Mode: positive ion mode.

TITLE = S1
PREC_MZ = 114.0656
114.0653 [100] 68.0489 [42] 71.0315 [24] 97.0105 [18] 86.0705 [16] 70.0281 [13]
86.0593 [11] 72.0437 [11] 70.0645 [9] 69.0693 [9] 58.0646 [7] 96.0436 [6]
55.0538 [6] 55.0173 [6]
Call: Likely formula C4H7N3O ([M+H]+, ion C4H8N3O+). Elutes at 49 s.

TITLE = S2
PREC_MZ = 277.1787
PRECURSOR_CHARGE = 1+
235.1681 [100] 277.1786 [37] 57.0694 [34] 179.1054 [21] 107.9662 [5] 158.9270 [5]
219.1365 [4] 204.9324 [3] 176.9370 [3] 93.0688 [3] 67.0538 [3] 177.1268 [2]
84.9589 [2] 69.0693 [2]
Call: Tentatively (2,6-ditert-butyl-4-formylphenyl) acetate, CC(=O)Oc1c(C(C)(C)C)cc(C=O)cc1C(C)(C)C or a related isomer (C17H24O3, [M+H]+). Elutes at 52 s.
Assigned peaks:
57.0694: C4H9+
179.1054: C11H15O2+
219.1365: C14H19O2+
235.1681: C15H23O2+
277.1786: C17H25O3+ (precursor)
Structure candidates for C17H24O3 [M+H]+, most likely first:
(2,6-ditert-butyl-4-formylphenyl) acetate, CC(=O)Oc1c(C(C)(C)C)cc(C=O)cc1C(C)(C)C, p=29%
(2,4-ditert-butyl-6-formylphenyl) acetate, CC(=O)Oc1c(C=O)cc(C(C)(C)C)cc1C(C)(C)C, p=5%
(3,6-ditert-butyl-2-formylphenyl) acetate, CC(=O)Oc1c(C(C)(C)C)ccc(C(C)(C)C)c1C=O, p=3%
CC(=O)OC=C1C=C(C(C)(C)C)C(=O)C(C(C)(C)C)=C1, p=3%
not listed, p=60%

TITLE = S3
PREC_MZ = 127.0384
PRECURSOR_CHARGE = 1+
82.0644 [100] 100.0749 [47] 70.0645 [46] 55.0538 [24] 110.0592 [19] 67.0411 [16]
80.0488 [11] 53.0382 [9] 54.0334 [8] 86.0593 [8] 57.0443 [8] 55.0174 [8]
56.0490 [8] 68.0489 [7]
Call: By mass alone: 57.0443 C2H5N2+, 55.0538 C4H7+, 55.0174 C3H3O+, 54.0334 C3H4N+, 53.0382 C4H5+. Elutes at 50 s.

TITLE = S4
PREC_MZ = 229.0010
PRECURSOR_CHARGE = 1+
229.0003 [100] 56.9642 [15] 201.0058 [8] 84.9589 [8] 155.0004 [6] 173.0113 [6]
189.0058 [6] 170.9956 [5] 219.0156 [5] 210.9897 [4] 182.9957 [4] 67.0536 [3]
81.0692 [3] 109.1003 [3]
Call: Precursor loses H2O to 210.9897, CO to 201.0058, CH2O2 to 182.9957, C2H2O3 to 155.0004. Elutes at 51 s.

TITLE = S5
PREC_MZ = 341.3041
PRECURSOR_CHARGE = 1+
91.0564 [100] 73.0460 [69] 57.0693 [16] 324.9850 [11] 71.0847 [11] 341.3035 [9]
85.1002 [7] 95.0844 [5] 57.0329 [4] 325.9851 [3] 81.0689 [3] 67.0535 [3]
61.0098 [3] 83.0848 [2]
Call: The ion is C21H41O3+. A better scan would help confirm this. Much of the strong signal is not assigned to this ion. Elutes at 51 s.

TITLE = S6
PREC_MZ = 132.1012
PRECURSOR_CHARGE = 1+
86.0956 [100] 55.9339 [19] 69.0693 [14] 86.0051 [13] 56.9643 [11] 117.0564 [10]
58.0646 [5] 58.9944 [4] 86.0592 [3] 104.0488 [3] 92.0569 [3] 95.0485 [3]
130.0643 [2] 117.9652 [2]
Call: Tentatively Isoleucine, CCC(C)C(N)C(=O)O or a related isomer (C6H13NO2, [M+H]+). Elutes at 47 s.
Assigned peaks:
58.0646: C3H8N+
69.0693: C5H9+
86.0956: C5H12N+
Structure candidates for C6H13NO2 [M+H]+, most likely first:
Isoleucine, CCC(C)C(N)C(=O)O, p=53%
Leucine, CC(C)CC(N)C(=O)O, p=5%
not listed, p=42%

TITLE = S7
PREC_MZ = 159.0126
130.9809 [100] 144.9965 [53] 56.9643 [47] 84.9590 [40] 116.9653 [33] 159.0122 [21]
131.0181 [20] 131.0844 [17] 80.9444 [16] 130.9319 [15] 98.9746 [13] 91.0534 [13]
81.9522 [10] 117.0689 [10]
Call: Precursor loses CO to 131.0181, C2H4 to 130.9809, C3H6 to 116.9653. Elutes at 51 s.

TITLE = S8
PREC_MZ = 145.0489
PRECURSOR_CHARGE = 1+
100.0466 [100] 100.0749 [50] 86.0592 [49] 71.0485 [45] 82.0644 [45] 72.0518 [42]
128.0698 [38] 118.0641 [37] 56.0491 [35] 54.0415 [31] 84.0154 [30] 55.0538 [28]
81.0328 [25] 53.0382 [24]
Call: Precursor loses CH2O2 + H2O to 81.0328, C2H2O3 to 71.0485. By mass alone: 82.0644 C5H8N+, 81.0328 C5H5O+, 71.0485 C4H7O+, 55.0538 C4H7+, 53.0382 C4H5+. Elutes at 50 s.

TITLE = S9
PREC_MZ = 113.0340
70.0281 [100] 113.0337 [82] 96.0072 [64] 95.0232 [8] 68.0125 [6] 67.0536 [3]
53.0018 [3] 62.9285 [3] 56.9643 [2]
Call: Tentatively Uracil, O=c1cc[nH]c(=O)[nH]1 (C4H4N2O2, [M+H]+). Elutes at 46 s.
Assigned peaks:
68.0125: C3H2NO+
70.0281: C3H4NO+
95.0232: C4H3N2O+
96.0072: C4H2NO2+
113.0337: C4H5N2O2+ (precursor)
Structure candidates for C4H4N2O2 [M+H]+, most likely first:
Uracil, O=c1cc[nH]c(=O)[nH]1, p=61%
not listed, p=39%

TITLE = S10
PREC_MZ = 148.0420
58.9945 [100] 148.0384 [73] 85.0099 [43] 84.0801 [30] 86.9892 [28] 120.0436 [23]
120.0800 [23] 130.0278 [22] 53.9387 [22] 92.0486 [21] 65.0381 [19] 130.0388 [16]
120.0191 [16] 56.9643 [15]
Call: Candidate ion formulas, none certain: C5H10NO2S+ 0.53. If right, neutral C5H9NO2S, [M+H]+. If C5H10NO2S+: main product ions: 86.9892 C3H3OS+, 85.0099 C4H5S+, 84.0801 C5H10N+, 65.0381 C5H5+, 58.9945 C2H3S+. Elutes at 47 s.

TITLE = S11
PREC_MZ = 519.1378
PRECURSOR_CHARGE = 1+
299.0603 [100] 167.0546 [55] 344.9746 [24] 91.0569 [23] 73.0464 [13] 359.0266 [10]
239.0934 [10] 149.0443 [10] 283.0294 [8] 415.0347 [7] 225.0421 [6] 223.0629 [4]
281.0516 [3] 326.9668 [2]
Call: Reads as siloxane background ion. Elutes at 50 s.

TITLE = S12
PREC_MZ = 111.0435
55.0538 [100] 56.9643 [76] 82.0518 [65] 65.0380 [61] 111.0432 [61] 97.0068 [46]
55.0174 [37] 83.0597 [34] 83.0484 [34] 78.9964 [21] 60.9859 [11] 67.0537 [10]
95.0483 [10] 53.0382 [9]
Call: Likely formula C6H6O2 ([M+H]+, ion C6H7O2+). Elutes at 52 s.

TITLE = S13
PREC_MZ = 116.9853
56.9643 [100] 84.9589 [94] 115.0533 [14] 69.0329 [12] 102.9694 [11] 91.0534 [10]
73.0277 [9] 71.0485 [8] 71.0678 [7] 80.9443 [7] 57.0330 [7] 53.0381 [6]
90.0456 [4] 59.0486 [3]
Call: Reads as inorganic or metal-containing ion. Elutes at 46 s.

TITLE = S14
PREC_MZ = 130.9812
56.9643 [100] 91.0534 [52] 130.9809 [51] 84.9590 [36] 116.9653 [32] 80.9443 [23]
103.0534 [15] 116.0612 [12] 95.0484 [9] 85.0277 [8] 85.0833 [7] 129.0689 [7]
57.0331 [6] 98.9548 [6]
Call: Unknown. Elutes at 46 s.

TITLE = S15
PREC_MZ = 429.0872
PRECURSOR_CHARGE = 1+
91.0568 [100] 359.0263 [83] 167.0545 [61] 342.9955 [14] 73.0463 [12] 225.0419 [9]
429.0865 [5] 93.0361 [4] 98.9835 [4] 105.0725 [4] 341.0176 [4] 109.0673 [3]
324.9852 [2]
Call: Reads as siloxane background ion. Elutes at 52 s.

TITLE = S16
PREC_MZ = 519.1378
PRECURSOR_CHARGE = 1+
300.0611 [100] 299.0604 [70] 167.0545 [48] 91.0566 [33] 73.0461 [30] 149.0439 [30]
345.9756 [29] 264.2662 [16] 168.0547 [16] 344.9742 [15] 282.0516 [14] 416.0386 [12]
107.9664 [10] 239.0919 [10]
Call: Reads as siloxane background ion. A better scan would help confirm this. Elutes at 51 s.

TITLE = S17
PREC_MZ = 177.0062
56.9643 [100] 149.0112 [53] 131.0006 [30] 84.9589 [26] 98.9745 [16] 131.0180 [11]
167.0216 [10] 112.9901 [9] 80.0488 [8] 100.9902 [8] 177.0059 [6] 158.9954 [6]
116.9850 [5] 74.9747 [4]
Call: Reads as metal adduct ion. Elutes at 48 s.

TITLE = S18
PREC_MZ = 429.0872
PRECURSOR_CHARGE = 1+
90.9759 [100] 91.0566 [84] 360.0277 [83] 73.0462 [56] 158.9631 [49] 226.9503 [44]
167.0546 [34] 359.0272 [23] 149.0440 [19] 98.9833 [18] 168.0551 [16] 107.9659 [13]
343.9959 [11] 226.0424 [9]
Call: Reads as siloxane background ion. A better scan would help confirm this. Elutes at 52 s.

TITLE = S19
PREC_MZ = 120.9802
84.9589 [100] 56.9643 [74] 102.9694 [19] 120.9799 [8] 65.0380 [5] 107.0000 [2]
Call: Probably not a sample metabolite as such: calcium adduct ion, CaCH5O4+. Elutes at 48 s.

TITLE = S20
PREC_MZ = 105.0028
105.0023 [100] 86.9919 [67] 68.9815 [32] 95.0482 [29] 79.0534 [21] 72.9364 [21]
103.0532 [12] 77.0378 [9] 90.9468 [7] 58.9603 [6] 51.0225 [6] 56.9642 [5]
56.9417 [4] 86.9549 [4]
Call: Precursor loses H2O to 86.9919, 2 H2O to 68.9815. Elutes at 50 s.

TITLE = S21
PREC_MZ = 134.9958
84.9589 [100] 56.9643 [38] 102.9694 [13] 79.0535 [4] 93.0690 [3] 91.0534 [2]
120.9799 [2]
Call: Probably not a sample metabolite as such: calcium adduct ion, CaC2H7O4+. Elutes at 48 s.

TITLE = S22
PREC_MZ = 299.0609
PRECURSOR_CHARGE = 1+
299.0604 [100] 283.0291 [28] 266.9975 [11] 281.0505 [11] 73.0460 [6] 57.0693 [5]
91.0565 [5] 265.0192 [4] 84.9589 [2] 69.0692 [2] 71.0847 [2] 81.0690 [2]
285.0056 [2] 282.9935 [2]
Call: Precursor loses H2O to 281.0505. By mass alone: 81.0690 C6H9+, 71.0847 C5H11+, 69.0692 C5H9+, 57.0693 C4H9+. Elutes at 51 s.

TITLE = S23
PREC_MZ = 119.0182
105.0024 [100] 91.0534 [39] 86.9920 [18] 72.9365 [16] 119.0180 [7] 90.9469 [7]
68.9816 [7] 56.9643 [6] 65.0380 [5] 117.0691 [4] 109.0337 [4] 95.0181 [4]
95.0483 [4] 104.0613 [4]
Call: Probably not a sample metabolite as such: magnesium adduct ion, MgC2H7O4+. Elutes at 49 s.

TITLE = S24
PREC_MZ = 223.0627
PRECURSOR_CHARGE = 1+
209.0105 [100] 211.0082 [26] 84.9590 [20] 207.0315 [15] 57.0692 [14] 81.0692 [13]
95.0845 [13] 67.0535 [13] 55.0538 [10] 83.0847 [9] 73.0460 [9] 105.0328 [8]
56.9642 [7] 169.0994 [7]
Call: By mass alone: 95.0845 C7H11+, 83.0847 C6H11+, 81.0692 C6H9+, 67.0535 C5H7+, 57.0692 C4H9+, 55.0538 C4H7+. Elutes at 51 s.

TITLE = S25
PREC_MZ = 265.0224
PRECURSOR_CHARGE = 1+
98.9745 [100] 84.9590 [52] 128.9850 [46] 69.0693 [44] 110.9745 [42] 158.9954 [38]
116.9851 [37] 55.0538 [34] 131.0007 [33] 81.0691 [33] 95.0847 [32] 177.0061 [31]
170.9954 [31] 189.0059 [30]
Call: Precursor loses C6H12O6 to 84.9590. By mass alone: 55.0538 C4H7+. Elutes at 51 s.

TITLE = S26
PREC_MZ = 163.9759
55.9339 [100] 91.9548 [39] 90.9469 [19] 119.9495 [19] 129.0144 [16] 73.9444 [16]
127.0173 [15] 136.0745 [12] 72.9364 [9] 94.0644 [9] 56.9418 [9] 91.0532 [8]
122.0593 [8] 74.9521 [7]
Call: Reads as inorganic or metal-containing ion. Elutes at 51 s.

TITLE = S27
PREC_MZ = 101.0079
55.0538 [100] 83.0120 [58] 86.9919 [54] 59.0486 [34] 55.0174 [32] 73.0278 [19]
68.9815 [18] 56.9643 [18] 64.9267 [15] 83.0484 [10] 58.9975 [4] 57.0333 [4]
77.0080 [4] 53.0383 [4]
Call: Probably not a sample metabolite as such: magnesium adduct ion, MgC2H5O3+. A better scan would help confirm this. Elutes at 52 s.

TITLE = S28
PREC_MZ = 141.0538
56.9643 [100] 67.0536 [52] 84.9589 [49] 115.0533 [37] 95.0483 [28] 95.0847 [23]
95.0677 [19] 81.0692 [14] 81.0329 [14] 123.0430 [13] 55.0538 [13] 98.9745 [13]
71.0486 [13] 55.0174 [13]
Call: Best ion formula, uncertain: C7H9O3+. Much of the strong signal is not assigned to this ion. Elutes at 50 s.

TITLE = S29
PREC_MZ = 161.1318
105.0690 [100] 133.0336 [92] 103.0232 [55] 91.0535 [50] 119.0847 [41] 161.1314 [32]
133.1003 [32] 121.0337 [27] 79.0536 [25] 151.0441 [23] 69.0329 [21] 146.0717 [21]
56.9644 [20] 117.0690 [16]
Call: The ion is C12H17+. Elutes at 52 s.

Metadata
Acquired on: Orbitrap Fusion Lumos
This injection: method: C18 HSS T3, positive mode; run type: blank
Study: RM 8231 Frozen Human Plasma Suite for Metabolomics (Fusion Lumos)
